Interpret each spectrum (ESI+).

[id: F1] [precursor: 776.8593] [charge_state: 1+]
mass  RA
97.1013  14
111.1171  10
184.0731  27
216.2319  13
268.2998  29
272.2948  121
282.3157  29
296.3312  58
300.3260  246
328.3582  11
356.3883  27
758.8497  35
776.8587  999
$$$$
Precursor loses H2O to 758.8497. Small ions: 97.1013 C7H13+. Formula: undetermined. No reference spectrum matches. RT 73.4 min.

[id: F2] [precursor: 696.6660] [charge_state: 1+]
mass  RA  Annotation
95.0857  246  C7H11+
100.0413  208
106.9047  273
109.1010  403  C8H13+
123.1173  272  C9H15+
135.1100  273
263.9776  251
311.2936  999  C20H39O2+
368.4247  270  C25H54N+
375.9962  269
469.1578  262
559.5571  242
692.3651  255
$$$$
Tentative composition C47H86NO2+. Confidence 0.86. RT 73.5 min.

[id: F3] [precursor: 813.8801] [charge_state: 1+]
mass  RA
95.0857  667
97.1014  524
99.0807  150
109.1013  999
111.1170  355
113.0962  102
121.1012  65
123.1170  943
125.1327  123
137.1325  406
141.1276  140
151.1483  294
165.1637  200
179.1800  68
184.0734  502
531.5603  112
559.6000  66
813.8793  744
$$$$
Small ions: 165.1637 C12H21+, 151.1483 C11H19+, 137.1325 C10H17+, 125.1327 C9H17+, 123.1170 C9H15+, 121.1012 C9H13+, 111.1170 C8H15+, 109.1013 C8H13+, 97.1014 C7H13+, 95.0857 C7H11+. Formula: undetermined. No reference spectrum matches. RT 73.5 min.

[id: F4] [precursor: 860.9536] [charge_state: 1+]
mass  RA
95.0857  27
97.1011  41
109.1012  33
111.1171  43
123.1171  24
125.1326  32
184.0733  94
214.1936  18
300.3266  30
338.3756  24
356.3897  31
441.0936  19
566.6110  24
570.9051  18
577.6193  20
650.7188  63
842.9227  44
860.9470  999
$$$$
Small ions: 125.1326 C9H17+, 123.1171 C9H15+, 111.1171 C8H15+, 109.1012 C8H13+, 97.1011 C7H13+, 95.0857 C7H11+. Formula: undetermined. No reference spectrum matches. RT 73.5 min.

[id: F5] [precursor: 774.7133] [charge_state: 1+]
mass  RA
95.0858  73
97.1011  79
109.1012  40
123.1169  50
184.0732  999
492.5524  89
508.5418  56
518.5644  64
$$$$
Small ions: 123.1169 C9H15+, 97.1011 C7H13+, 95.0858 C7H11+. Formula: undetermined. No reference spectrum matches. RT 73.7 min.

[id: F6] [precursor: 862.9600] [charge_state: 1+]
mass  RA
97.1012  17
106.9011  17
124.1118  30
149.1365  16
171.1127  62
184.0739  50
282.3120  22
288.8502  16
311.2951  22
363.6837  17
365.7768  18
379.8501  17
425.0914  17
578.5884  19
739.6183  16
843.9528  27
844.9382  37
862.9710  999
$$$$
Small ions: 124.1118 C8H14N+, 97.1012 C7H13+. Formula: undetermined. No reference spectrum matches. RT 73.7 min.

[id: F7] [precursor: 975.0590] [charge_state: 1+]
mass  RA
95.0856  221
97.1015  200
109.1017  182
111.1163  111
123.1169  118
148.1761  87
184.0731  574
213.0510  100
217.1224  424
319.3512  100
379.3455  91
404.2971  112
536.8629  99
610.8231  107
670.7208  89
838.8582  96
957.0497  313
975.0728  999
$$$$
Precursor loses H2O to 957.0497. Small ions: 123.1169 C9H15+, 111.1163 C8H15+, 109.1017 C8H13+, 97.1015 C7H13+, 95.0856 C7H11+. Formula: undetermined. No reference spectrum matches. RT 73.8 min.

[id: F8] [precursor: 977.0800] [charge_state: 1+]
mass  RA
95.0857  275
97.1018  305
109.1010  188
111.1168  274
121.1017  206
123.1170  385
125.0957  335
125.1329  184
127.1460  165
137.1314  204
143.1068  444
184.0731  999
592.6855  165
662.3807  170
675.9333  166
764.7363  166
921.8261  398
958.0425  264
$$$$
Small ions: 125.1329 C9H17+, 123.1170 C9H15+, 121.1017 C9H13+, 111.1168 C8H15+, 109.1010 C8H13+, 97.1018 C7H13+, 95.0857 C7H11+. Formula: undetermined. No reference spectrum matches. RT 73.9 min.

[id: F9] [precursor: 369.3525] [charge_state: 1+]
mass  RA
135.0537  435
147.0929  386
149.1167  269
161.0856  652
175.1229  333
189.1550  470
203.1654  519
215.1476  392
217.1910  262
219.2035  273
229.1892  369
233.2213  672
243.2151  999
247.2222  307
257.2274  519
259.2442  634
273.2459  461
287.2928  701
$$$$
Tentative composition C27H45+. A better scan would help confirm this. Much of the strong signal is not assigned to this ion. RT 73.9 min.

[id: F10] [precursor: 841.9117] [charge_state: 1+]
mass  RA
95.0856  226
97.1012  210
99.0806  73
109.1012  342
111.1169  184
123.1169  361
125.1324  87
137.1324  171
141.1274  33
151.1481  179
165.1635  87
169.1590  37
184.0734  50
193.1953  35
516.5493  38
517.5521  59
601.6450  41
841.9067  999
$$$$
Small ions: 151.1481 C11H19+, 137.1324 C10H17+, 125.1324 C9H17+, 123.1169 C9H15+, 111.1169 C8H15+, 109.1012 C8H13+, 97.1012 C7H13+, 95.0856 C7H11+. Formula: undetermined. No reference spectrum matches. RT 73.9 min.

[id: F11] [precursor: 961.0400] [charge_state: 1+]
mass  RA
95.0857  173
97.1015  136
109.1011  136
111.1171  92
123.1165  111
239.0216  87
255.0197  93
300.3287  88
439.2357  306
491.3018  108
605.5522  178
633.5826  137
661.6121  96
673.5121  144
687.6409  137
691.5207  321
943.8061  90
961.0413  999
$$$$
Small ions: 123.1165 C9H15+, 111.1171 C8H15+, 109.1011 C8H13+, 97.1015 C7H13+, 95.0857 C7H11+. Formula: undetermined. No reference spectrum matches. RT 74.0 min.

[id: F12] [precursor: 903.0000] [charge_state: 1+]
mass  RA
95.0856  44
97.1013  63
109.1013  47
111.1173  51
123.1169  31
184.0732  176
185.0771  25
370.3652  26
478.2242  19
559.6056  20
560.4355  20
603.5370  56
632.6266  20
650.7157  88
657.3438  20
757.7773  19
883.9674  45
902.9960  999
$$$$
Small ions: 123.1169 C9H15+, 111.1173 C8H15+, 109.1013 C8H13+, 97.1013 C7H13+, 95.0856 C7H11+. Formula: undetermined. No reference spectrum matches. RT 74.1 min.

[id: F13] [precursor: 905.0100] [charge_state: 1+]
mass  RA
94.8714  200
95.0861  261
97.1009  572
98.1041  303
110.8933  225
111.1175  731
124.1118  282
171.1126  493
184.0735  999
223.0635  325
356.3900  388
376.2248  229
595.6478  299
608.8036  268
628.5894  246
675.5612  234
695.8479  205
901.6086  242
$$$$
Small ions: 124.1118 C8H14N+, 111.1175 C8H15+, 97.1009 C7H13+, 95.0861 C7H11+. Formula: undetermined. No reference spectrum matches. RT 74.2 min.

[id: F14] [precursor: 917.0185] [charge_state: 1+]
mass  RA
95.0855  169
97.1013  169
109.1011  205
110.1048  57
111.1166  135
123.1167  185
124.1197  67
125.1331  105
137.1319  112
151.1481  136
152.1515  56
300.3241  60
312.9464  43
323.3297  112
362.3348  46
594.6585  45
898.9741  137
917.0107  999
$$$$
Small ions: 151.1481 C11H19+, 125.1331 C9H17+, 123.1167 C9H15+, 111.1166 C8H15+, 109.1011 C8H13+, 97.1013 C7H13+, 95.0855 C7H11+. Formula: undetermined. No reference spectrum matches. RT 74.3 min.

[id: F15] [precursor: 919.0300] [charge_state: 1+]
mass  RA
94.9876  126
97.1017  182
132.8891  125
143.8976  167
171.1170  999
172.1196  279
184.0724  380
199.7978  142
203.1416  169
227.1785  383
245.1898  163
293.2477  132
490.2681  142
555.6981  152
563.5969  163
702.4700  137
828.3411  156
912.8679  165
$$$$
Small ions: 171.1170 C13H15+, 97.1017 C7H13+. Formula: undetermined. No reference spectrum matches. RT 74.5 min.

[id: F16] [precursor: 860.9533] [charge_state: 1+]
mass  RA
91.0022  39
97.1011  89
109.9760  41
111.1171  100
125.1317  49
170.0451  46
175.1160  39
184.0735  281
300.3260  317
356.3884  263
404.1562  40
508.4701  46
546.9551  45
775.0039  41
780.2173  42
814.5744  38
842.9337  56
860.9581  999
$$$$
Small ions: 125.1317 C9H17+, 111.1171 C8H15+, 97.1011 C7H13+. Formula: undetermined. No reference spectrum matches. RT 74.6 min.

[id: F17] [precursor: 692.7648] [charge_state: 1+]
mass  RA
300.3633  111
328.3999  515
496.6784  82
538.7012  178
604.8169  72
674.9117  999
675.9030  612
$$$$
Likely inorganic or metal-containing ion. Confidence 0.80. RT 74.7 min.

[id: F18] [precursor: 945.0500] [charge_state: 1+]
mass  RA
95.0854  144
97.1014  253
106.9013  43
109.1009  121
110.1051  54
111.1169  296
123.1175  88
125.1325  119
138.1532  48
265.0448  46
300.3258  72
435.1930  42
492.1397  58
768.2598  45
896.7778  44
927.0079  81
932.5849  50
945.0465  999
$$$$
Small ions: 125.1325 C9H17+, 123.1175 C9H15+, 111.1169 C8H15+, 109.1009 C8H13+, 97.1014 C7H13+, 95.0854 C7H11+. Formula: undetermined. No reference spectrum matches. RT 74.7 min.

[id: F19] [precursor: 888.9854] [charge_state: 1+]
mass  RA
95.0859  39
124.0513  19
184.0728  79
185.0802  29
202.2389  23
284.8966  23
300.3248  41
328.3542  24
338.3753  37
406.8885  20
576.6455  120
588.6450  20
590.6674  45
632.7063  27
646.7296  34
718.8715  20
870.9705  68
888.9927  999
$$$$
Precursor loses H2O to 870.9705. Small ions: 95.0859 C7H11+. Formula: undetermined. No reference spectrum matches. RT 74.8 min.

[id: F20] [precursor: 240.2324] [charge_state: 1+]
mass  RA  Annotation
100.1123  235  C6H14N+ (C9H16O lost)
123.1171  15  C9H15+ (C6H15NO lost)
141.1276  24  C9H17O+ (C6H13N lost)
164.1436  16
181.1701  107
240.2324  999  precursor
$$$$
Tentative composition C15H30NO+. Confidence 0.64. RT 74.8 min.

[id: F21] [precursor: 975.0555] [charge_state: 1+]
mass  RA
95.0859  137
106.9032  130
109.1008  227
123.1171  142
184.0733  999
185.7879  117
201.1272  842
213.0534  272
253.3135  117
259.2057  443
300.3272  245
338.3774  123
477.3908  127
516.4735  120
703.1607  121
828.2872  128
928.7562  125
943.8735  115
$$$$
Small ions: 123.1171 C9H15+, 95.0859 C7H11+. Formula: undetermined. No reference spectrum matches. RT 74.9 min.

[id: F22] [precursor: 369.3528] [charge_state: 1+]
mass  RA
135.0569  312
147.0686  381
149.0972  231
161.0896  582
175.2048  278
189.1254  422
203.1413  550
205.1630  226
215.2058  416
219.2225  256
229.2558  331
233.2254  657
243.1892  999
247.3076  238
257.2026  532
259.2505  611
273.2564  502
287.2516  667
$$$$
Ion formula C27H45+; adduct and structure open. A better scan would help confirm this. Much of the strong signal is not assigned to this ion. RT 75.0 min.

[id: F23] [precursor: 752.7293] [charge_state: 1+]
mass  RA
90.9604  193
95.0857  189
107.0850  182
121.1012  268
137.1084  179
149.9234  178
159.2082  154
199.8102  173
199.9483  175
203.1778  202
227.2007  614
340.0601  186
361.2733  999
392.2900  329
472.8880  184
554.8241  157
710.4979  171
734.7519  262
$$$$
Tentative composition C51H94NO2+. RT 75.0 min.

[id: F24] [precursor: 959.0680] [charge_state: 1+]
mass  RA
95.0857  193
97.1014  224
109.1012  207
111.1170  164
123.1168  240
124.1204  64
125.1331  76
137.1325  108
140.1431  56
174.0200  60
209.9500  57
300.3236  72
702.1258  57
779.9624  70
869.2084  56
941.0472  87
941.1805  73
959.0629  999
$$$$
Small ions: 140.1431 C9H18N+, 137.1325 C10H17+, 125.1331 C9H17+, 123.1168 C9H15+, 111.1170 C8H15+, 109.1012 C8H13+, 97.1014 C7H13+, 95.0857 C7H11+. Formula: undetermined. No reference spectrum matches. RT 75.0 min.

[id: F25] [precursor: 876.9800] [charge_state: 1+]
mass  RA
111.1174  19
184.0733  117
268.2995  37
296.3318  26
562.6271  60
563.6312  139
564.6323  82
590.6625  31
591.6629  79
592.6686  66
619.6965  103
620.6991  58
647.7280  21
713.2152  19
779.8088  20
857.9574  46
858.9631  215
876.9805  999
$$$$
Small ions: 111.1174 C8H15+. Formula: undetermined. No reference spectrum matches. RT 75.0 min.

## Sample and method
Source: Homo sapiens
Instrument: LTQ Orbitrap Velos
Preparation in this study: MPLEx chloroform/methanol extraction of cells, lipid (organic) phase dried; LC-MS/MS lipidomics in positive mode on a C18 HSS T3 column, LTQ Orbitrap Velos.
Treatment: icMERS-CoV infection
Time: 24 h
Material: primary lung fibroblasts
Method: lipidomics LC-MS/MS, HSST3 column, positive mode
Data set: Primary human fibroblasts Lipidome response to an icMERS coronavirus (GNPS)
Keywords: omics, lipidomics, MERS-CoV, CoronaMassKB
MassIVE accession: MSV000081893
